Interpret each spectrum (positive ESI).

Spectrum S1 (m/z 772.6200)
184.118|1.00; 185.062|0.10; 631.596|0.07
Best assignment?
Tentative composition C44H87NO7P+. Some main peaks are unassigned, so the spectrum may be mixed. Retention time: 21.8 min.

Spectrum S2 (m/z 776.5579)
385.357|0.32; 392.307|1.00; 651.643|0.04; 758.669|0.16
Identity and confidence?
Tentative composition C45H79NO7P+. Retention time: 21.6 min.

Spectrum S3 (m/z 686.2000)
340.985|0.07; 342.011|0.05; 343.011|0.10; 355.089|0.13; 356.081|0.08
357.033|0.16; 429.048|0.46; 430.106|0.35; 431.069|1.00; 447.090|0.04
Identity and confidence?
Likely siloxane background ion. A better scan would help confirm this. Retention time: 21.8 min.

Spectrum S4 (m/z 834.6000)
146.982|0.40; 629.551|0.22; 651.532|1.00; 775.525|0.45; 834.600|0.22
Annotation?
Tentative composition C46H86NNaO8P+. Likely class: Glycerophospholipids. Retention time: 21.6 min.
Peak assignments: 146.982 C2H5NaO4P+ | 629.551 C41H73O4+ | 775.525 C43H77NaO8P+ | 834.600 C46H86NNaO8P+ (precursor)

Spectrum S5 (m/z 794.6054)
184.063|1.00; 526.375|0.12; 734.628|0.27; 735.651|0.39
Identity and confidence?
Tentative composition C46H85NO7P+. Retention time: 21.7 min.

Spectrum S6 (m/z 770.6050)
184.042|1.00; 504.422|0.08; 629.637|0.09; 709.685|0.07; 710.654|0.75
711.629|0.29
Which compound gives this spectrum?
Tentative composition C44H85NO7P+. A better scan would help confirm this. Retention time: 21.5 min.

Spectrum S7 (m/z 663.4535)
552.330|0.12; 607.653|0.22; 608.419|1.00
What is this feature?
The ion is C42H64O4P+. A better scan would help confirm this. Retention time: 21.2 min.

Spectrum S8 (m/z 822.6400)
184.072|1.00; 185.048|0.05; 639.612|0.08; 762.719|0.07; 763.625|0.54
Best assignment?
Tentative composition C48H89NO7P+. A better scan would help confirm this. Retention time: 21.7 min.

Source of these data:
Acquired on: LTQ Velos ETD
Study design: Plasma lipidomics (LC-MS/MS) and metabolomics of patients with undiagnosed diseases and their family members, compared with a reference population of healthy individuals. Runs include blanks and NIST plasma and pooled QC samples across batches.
Method: LC-MS/MS lipidomics, positive mode
Run type: pooled QC
Project: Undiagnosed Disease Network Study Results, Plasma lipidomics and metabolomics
